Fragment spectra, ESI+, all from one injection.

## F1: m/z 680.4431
strong (>30%): 89.060 [C4H9O2+] 133.086
medium (5-30%): 99.080 [C6H11O+] 87.044 [C4H7O2+] 177.112 [C8H17O4+] 143.107 [C8H15O2+] 81.070 [C6H9+]
weak (<5%): 73.029 [C3H5O2+] 187.133 [C10H19O3+] 131.070 [C6H11O3+] 113.096 231.159 175.096 221.138 73.065 239.149
Annotation?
[M+NH4]+ of C30H62O15; a weak lead is OCCOCCOCCOCCOCCOCCOCCCCOCCOCCOCCOCCOCCOCCOCCO or something close to it. Likely class: Organooxygen compounds. RT = 2.5 min.
Candidates for C30H62O15 [M+NH4]+, with the chance of each: CCOCCOCCOCCOCCOCCOCCOCCOCCOCCOCCOCCOCCOCCOCCO: 0.30 | OCCOCCOCCOCCOCCOCCOCCCCOCCOCCOCCOCCOCCOCCOCCO: 0.17 | not listed: 0.53

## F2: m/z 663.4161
strong (>30%): 89.060 133.086
medium (5-30%): 99.080 [C6H11O+] 87.044 [C4H7O2+] 99.044 [C5H7O2+] 177.112 143.107 [C8H15O2+] 81.070 [C6H9+] 73.029 [C3H5O2+]
weak (<5%): 187.133 [C10H19O3+] 117.055 [C5H9O3+] 131.070 113.096 195.123 107.070 59.050
Which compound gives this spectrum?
Ion formula probably C32H55N8O7+. A better scan would help confirm this. RT = 2.5 min

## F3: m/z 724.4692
strong (>30%): 89.060 [C4H9O2+] 133.086
medium (5-30%): 99.080 [C6H11O+] 87.044 [C4H7O2+] 177.112 [C8H17O4+] 143.107 [C8H15O2+] 81.070 [C6H9+]
weak (<5%): 131.070 [C6H11O3+] 187.133 [C10H19O3+] 73.029 113.096 175.096 221.139 73.065
Annotation?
Ion formula probably C32H70NO16+. RT = 2.5 min.
Candidates for C32H66O16 [M+NH4]+, with the chance of each: OCCOCCOCCOCCOCCOCCOCCOCCCCOCCOCCOCCOCCOCCOCCOCCO (in silico): 0.11 | CCOCCOCCOCCOCCOCCOCCOCCOCCOCCOCCOCCOCCOCCOCCOCCO: 0.04 | not listed: 0.85

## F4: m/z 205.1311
strong (>30%): 205.131 [C10H18N2NaO+ precursor] 178.120 [C9H17NNaO+ loss of HCN]
medium (5-30%): 114.055 60.045 [C2H6NO+] 97.028 96.044 [C5H6NO+] 73.029 99.044 126.055 178.039
weak (<5%): 68.050 [C4H6N+] 113.964 138.055 85.028 127.039 109.029 196.131 179.124 168.066 61.029 115.058
Annotation?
Ion formula C10H18N2NaO+; adduct and structure open. A better scan would help confirm this. RT = 2.5 min

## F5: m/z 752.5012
strong (>30%): 89.060 [C4H9O2+] 133.086
medium (5-30%): 87.044 [C4H7O2+] 99.080 [C6H11O+] 177.112 [C8H17O4+] 143.107 [C8H15O2+] 99.044 [C5H7O2+] 81.070 [C6H9+] 131.070 [C6H11O3+]
weak (<5%): 73.029 [C3H5O2+] 187.133 [C10H19O3+] 447.347 90.063 113.096 134.089 107.070 175.096 231.159 59.050 73.065 221.139
Which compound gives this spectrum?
Ion formula probably C34H74NO16+. RT = 2.5 min.
Candidates for C34H70O16 [M+NH4]+, with the chance of each: CCCCOCCOCCOCCOCCOCCOCCOCCOCCOCCOCCOCCOCCOCCOCCOCCO: 0.05 | OCCOCCOCCOCCOCCOCCOCCOCCCCCCOCCOCCOCCOCCOCCOCCOCCO (in silico): 0.05 | not listed: 0.90

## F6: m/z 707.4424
strong (>30%): 89.060 [C4H9O2+] 133.086
medium (5-30%): 99.044 [C5H7O2+] 99.080 [C6H11O+] 87.044 [C4H7O2+] 177.112 [C8H17O4+] 73.029 [C3H5O2+] 143.107 [C8H15O2+] 81.070 [C6H9+] 117.055 [C5H9O3+]
weak (<5%): 131.070 [C6H11O3+] 187.133 [C10H19O3+] 113.096 447.347 103.039 107.070 59.050
Best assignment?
Ion formula probably C32H67O16+. RT = 2.5 min.
Candidates for C32H66O16 [M+H]+, with the chance of each: CCC(CO)(COCCOCCOCCOCCOCCOCCO)COCCOCCOCCOCCOCCOCCOCCO (in silico): 0.15 | not listed: 0.85

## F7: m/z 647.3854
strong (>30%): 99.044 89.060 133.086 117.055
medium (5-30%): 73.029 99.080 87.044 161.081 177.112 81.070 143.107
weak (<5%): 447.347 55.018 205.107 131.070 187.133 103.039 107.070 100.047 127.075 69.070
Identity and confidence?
By mass alone: 161.081 C7H13O4+, 143.107 C8H15O2+, 117.055 C5H9O3+, 99.080 C6H11O+, 99.044 C5H7O2+, 89.060 C4H9O2+, 87.044 C4H7O2+, 81.070 C6H9+, 73.029 C3H5O2+. Candidate ion formulas, none certain: C29H59O15+ 0.39; C30H55N4O11+ 0.09. RT = 2.5 min

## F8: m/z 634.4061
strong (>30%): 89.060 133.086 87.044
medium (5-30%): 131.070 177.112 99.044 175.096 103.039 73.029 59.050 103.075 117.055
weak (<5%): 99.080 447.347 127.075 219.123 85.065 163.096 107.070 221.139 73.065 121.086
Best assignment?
By mass alone: 131.070 C6H11O3+, 117.055 C5H9O3+, 103.075 C5H11O2+, 103.039 C4H7O3+, 99.044 C5H7O2+, 89.060 C4H9O2+, 87.044 C4H7O2+, 73.029 C3H5O2+, 59.050 C3H7O+. Candidate ion formulas, none certain: C32H61NO9P+ 0.25. RT = 2.5 min

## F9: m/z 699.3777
strong (>30%): 699.378 [C30H60NaO16+ precursor]
medium (5-30%): 641.369 89.060 [C4H9O2+] 99.044 [C5H7O2+] 133.086 87.044 [C4H7O2+]
weak (<5%): 528.498 509.737 363.230 584.670 70.893
Which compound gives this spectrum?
Ion C30H60NaO16+, likely [M+Na]+ of C30H60O16; structure open. This ion alone may not settle the call. RT = 2.6 min

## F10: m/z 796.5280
strong (>30%): 89.060 [C4H9O2+] 133.086
medium (5-30%): 87.044 [C4H7O2+] 177.112 [C8H17O4+] 99.080 [C6H11O+] 143.107 [C8H15O2+] 99.044 [C5H7O2+] 81.070 [C6H9+] 131.070 [C6H11O3+]
weak (<5%): 73.029 [C3H5O2+] 187.133 [C10H19O3+] 447.347 113.096 90.063 134.089 107.070 175.097 73.065 59.050 221.139
Best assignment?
Ion formula probably C36H78NO17+. RT = 2.6 min

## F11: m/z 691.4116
strong (>30%): 99.044 [C5H7O2+] 89.060 [C4H9O2+] 133.086 117.055 [C5H9O3+]
medium (5-30%): 73.029 [C3H5O2+] 99.080 [C6H11O+] 87.044 [C4H7O2+] 177.112 [C8H17O4+] 161.081 [C7H13O4+] 81.070 [C6H9+] 143.107 [C8H15O2+] 55.018 [C3H3O+]
weak (<5%): 131.070 [C6H11O3+] 447.346 [C28H47O4+] 205.107 [C9H17O5+] 103.039 187.133 127.075 103.075 100.047 83.086 107.070
Which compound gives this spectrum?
Ion formula probably C31H63O16+. This ion alone may not settle the call. RT = 2.6 min

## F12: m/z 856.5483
strong (>30%): 89.060 [C4H9O2+] 133.086
medium (5-30%): 87.044 [C4H7O2+] 177.112 [C8H17O4+] 99.080 [C6H11O+] 143.107 [C8H15O2+] 81.070 [C6H9+]
weak (<5%): 131.070 [C6H11O3+] 113.096 [C7H13O+] 187.133 175.096 447.347 73.029 107.070 73.065 231.159 221.138 117.091
Annotation?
Ion formula probably C38H82NO19+. RT = 2.6 min.
Candidates for C38H78O19 [M+NH4]+, with the chance of each: CCC(CO)(COCCOCCOCCOCCOCCOCCOCCOCCO)COCCOCCOCCOCCOCCOCCOCCOCCO (in silico): 0.08 | OCCOCCOCCOCCOCCOCCOCCOCCOCCCCOCCOCCOCCOCCOCCOCCOCCOCCOCCO: 0.04 | not listed: 0.88

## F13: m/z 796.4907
strong (>30%): 99.044 [C5H7O2+] 89.060 [C4H9O2+] 133.086
medium (5-30%): 117.055 [C5H9O3+] 73.029 [C3H5O2+] 99.080 [C6H11O+] 87.044 [C4H7O2+] 177.112 [C8H17O4+] 161.081 [C7H13O4+] 143.107 [C8H15O2+] 81.070 [C6H9+]
weak (<5%): 55.018 [C3H3O+] 187.133 [C10H19O3+] 131.070 [C6H11O3+] 205.107 [C9H17O5+] 113.096 447.347 103.039 100.047 73.065 231.159 59.050
Which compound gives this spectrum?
Ion C35H74NO18+, likely [M+NH4]+ of C35H70O18; structure open. RT = 2.6 min

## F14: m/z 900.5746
strong (>30%): 89.060 [C4H9O2+] 133.086
medium (5-30%): 87.044 [C4H7O2+] 177.112 [C8H17O4+] 99.080 [C6H11O+] 131.070 [C6H11O3+] 143.107 [C8H15O2+]
weak (<5%): 81.070 [C6H9+] 113.096 447.346 187.133 175.096 73.029 107.070 73.065 221.138 117.091 59.050
What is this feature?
Ion formula probably C40H86NO20+. RT = 2.7 min

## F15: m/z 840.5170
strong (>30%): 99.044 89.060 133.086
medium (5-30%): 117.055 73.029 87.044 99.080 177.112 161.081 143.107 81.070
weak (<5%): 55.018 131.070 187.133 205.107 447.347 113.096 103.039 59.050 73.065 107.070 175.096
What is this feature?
By mass alone: 161.081 C7H13O4+, 143.107 C8H15O2+, 117.055 C5H9O3+, 99.080 C6H11O+, 99.044 C5H7O2+, 89.060 C4H9O2+, 87.044 C4H7O2+, 81.070 C6H9+, 73.029 C3H5O2+. RT = 2.7 min

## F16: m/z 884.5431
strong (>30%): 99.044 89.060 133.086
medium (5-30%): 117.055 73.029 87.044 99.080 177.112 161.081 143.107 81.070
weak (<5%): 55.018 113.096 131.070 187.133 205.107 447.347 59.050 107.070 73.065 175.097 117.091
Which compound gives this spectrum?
By mass alone: 161.081 C7H13O4+, 143.107 C8H15O2+, 117.055 C5H9O3+, 99.080 C6H11O+, 99.044 C5H7O2+, 89.060 C4H9O2+, 87.044 C4H7O2+, 81.070 C6H9+, 73.029 C3H5O2+. RT = 2.7 min

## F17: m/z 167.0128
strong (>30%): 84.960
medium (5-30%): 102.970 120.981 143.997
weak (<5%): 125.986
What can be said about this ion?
Likely inorganic or metal-containing ion. RT = 2.7 min

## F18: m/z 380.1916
strong (>30%): 99.044 [C5H7O2+] 89.060 [C4H9O2+]
medium (5-30%): 133.086 87.044 [C4H7O2+] 55.018 [C3H3O+] 73.029 [C3H5O2+]
weak (<5%): 81.070 [C6H9+] 143.070 127.075 59.050 103.075 345.187 69.070 100.047 99.080 117.055 80.949 131.070 90.063
What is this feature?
Ion C16H30NO9+, likely [M+NH4]+ of C16H26O9; structure open. A better scan would help confirm this. RT = 2.8 min.
Candidates for C16H26O9 [M+NH4]+, with the chance of each: CC(O)CC(=O)OC(C)CC(=O)OC(C)CC(=O)OC(C)CC(=O)O: 0.45 | CCC(O)C(=O)OC(CC)C(=O)OC(CC)C(=O)OC(CC)C(=O)O: 0.04 | not listed: 0.51

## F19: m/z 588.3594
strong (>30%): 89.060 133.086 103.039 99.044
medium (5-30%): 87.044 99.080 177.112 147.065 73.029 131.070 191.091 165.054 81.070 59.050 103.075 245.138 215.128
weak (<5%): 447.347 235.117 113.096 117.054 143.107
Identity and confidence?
Candidate ion formulas, none certain: C26H54NO13+ 0.89. The first would be C26H50O13 as [M+NH4]+. If C26H54NO13+: main product ions: 245.138 C12H21O5+, 235.117 C10H19O6+, 215.128 C11H19O4+, 191.091 C8H15O5+, 177.112 C8H17O4+, 165.054 C9H9O3+, 147.065 C6H11O4+, 131.070 C6H11O3+, 113.096 C7H13O+, 103.075 C5H11O2+, 103.039 C4H7O3+, 99.080 C6H11O+, 99.044 C5H7O2+, 89.060 C4H9O2+, 87.044 C4H7O2+, 81.070 C6H9+, 73.029 C3H5O2+, 59.050 C3H7O+. RT = 2.8 min

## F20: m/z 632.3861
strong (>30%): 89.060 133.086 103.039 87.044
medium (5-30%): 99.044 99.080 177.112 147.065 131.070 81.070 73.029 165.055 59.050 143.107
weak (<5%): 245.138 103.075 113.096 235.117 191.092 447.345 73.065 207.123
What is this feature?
By mass alone: 147.065 C6H11O4+, 143.107 C8H15O2+, 131.070 C6H11O3+, 103.039 C4H7O3+, 99.080 C6H11O+, 99.044 C5H7O2+, 89.060 C4H9O2+, 87.044 C4H7O2+, 81.070 C6H9+, 73.029 C3H5O2+, 59.050 C3H7O+. RT = 2.8 min

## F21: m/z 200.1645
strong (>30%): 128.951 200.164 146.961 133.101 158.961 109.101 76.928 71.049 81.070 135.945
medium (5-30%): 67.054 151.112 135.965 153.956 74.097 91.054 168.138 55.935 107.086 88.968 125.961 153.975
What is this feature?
Ion formula probably C11H22NO2+. RT = 2.9 min

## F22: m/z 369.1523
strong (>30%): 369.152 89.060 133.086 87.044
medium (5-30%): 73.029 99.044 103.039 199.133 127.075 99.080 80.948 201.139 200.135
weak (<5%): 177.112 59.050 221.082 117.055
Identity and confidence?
By mass alone: 127.075 C7H11O2+, 103.039 C4H7O3+, 99.080 C6H11O+, 99.044 C5H7O2+, 89.060 C4H9O2+, 87.044 C4H7O2+, 73.029 C3H5O2+, 59.050 C3H7O+. RT = 2.9 min

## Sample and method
Source given for the study: environmental samples
Mass spectrometer: Q Exactive
Preparation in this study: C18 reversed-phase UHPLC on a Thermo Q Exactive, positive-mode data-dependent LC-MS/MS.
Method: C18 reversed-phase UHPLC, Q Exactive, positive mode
Dataset: EMP 500 Metabolomics
